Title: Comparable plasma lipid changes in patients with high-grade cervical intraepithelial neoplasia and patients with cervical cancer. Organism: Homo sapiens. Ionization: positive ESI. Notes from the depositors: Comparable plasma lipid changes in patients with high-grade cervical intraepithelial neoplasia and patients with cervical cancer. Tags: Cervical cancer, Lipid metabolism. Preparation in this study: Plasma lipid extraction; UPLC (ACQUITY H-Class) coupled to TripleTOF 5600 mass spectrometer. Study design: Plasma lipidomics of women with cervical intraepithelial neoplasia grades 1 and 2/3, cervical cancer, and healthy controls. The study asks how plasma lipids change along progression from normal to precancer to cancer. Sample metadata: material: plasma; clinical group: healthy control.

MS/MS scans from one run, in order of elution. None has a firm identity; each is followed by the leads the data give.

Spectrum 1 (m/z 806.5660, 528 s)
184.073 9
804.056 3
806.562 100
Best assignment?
Ion C46H81NO8P+, likely [M+H]+ of C46H80NO8P; structure open.
Assigned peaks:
  806.562 = precursor
  184.073 = C5H15NO4P+

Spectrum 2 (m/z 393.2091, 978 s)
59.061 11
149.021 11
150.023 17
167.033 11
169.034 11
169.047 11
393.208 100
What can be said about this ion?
Tentative composition C25H29O4+.

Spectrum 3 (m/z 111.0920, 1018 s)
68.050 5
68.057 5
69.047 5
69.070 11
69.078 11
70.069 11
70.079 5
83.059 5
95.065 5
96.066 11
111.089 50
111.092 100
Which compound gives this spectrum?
Tentative composition C6H11N2+.
